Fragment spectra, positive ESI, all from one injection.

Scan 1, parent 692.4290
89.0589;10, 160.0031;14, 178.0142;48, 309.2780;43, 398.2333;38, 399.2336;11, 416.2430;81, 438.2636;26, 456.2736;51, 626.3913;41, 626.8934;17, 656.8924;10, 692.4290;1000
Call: Small ions: 89.0589 C4H9O2+. Ranked ion formulas (unconfirmed): C38H63NO8P+ (89% of fragment height). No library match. RT = 1207 s

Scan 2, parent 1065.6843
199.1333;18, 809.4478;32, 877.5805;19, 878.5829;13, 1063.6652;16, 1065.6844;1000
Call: Ion formula probably C60H98NaO14+. Confidence 0.64. RT = 1209 s.
Peak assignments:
- 1065.6844 C60H98NaO14+ (precursor)
- 878.5829 C51H83NaO10+•
- 809.4478 C44H66NaO12+
- 199.1333 C11H19O3+
Ranked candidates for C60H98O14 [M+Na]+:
- C=C1C(O)C2OC3(CCC(C=CC(C)C4CC(C)=CC5(OC(CC(C)(O)C(=O)O)CCC5OC(=O)CCCCCCCCCCCCCCC)O4)O3)CCC2OC1C(O)CC(C)C1OC2(CCCCO2)CCC1C, p=43%
- C=C1C(O)C2OC3(CCC(C=CC(C)C4CC(C)=CC5(OC(CC(C)(O)C(=O)O)CCC5OC(=O)CCCCCCCCCCCCC(C)C)O4)O3)CCC2OC1C(O)CC(C)C1OC2(CCCCO2)CCC1C, p=4%
- C=C1C(O)C2OC3(CCC(C=CC(C)C4CC(C)=CC5(OC(CC(C)(O)C(=O)O)CCC5OC(=O)CCCCCCCCCCCCC(C)C)O4)O3)CCC2OC1C(O)CC(C)C1CCCC2(OCCCC2C)O1, p=4%
- C=C1C(O)C2OC3(CCC(C=CC(C)C4CC(C)=CC5(OC(CC(C)(O)C(=O)O)CCC5OC(=O)CCCCCCCCCCCCCCC)O4)O3)CCC2OC1C(O)CC(C)C1CCCC2(OCCCC2C)O1, p=3%
- none of these, p=46%

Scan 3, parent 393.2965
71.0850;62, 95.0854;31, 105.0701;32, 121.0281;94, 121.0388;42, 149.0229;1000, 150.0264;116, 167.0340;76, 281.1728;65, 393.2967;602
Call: Likely formula C22H42O4 ([M+Na]+, ion C22H42NaO4+). RT = 1250 s

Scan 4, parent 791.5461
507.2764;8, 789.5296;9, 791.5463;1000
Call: Ion formula probably C40H80NaO13+. This ion alone may not settle the call. RT = 1269 s

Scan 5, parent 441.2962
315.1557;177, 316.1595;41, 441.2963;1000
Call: Likely Diisononyl phthalate, CC(C)CCCCCCOC(=O)c1ccccc1C(=O)OCCCCCCC(C)C or a close isomer (C26H42O4, [M+Na]+). Class: Benzene and substituted derivatives. Confidence 0.74. RT = 1290 s.
Peak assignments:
- 441.2963 C26H42NaO4+ (precursor)
- 315.1557 C17H24NaO4+
Ranked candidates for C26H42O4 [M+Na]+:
- Diisononyl phthalate, CC(C)CCCCCCOC(=O)c1ccccc1C(=O)OCCCCCCC(C)C, p=74%
- none of these, p=26%

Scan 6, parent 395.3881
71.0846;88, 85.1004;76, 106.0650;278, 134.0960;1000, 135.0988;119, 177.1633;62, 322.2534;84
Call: Small ions: 134.0960 C9H12N+, 106.0650 C7H8N+, 85.1004 C6H13+, 71.0846 C5H11+. No formula scored well. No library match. RT = 1321 s

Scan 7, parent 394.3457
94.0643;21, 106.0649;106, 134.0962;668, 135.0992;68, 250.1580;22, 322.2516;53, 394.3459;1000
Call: [M+H]+ of C28H43N; best candidate, uncertain: DODPA, CC(C)(C)CC(C)(C)c1ccc(Nc2ccc(C(C)(C)CC(C)(C)C)cc2)cc1. Class: Benzene and substituted derivatives. Confidence 0.68. RT = 1322 s.
Peak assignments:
- 394.3459 C28H44N+ (precursor)
- 322.2516 C23H32N+ (C5H12 lost)
- 134.0962 C9H12N+
- 106.0649 C7H8N+
Ranked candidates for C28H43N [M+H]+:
- DODPA, CC(C)(C)CC(C)(C)c1ccc(Nc2ccc(C(C)(C)CC(C)(C)C)cc2)cc1, p=68%
- CCCCCC(C)(C)c1ccc(Nc2ccc(C(C)(C)CCCCC)cc2)cc1, p=12%
- CCC(C)(C)C(C)(C)c1ccc(Nc2ccc(C(C)(C)C(C)(C)CC)cc2)cc1, p=4%
- none of these, p=16%

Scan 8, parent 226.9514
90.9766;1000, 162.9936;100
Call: Likely inorganic or metal-containing ion. Confidence 0.80. RT = 1455 s

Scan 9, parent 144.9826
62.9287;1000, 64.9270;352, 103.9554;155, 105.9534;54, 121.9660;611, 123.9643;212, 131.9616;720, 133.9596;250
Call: Likely inorganic or metal-containing ion. Confidence 0.80. RT = 1457 s

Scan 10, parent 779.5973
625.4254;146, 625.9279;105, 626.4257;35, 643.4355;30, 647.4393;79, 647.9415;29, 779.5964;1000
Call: Ion formula probably C44H84NaO9+. A better scan would help confirm this. RT = 1482 s

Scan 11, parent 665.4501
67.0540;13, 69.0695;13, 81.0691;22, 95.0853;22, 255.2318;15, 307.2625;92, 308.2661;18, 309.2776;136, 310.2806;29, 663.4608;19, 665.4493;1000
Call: Small ions: 95.0853 C7H11+, 69.0695 C5H9+, 67.0540 C5H7+. No formula scored well. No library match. RT = 1489 s

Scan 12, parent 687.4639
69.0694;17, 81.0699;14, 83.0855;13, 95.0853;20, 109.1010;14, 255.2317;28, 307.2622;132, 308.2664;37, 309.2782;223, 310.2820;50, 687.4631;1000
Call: Small ions: 109.1010 C8H13+, 95.0853 C7H11+, 83.0855 C6H11+, 81.0699 C6H9+, 69.0694 C5H9+. No formula scored well. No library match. RT = 1499 s

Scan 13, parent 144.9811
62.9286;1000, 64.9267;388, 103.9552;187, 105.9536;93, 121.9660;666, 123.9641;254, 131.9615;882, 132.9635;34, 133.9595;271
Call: Likely inorganic or metal-containing ion. Confidence 0.80. RT = 1502 s

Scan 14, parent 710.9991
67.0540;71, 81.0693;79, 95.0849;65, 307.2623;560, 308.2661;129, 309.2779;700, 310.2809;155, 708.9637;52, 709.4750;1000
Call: Small ions: 95.0849 C7H11+, 81.0693 C6H9+, 67.0540 C5H7+. No formula scored well. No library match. RT = 1507 s

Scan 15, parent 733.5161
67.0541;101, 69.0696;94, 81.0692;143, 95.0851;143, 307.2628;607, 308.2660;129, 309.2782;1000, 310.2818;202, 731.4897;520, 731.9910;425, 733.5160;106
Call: Small ions: 95.0851 C7H11+, 69.0696 C5H9+, 67.0541 C5H7+. No formula scored well. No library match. RT = 1516 s

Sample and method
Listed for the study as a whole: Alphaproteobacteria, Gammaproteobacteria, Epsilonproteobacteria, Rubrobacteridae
Instrument: maXis
Study design: Sixty difficult-to-grow marine and terrestrial bacterial strains from four phyla were cultivated and their intracellular metabolomes profiled by LC-MS/MS. The aim was to compare metabolic potential across strains and phyla and pre-select promising producers of novel natural products. The design has one extract per strain and no treatment groups.
Method: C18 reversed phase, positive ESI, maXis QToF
Material: bacterial cells
Extract: acetone extract of biomass
Study: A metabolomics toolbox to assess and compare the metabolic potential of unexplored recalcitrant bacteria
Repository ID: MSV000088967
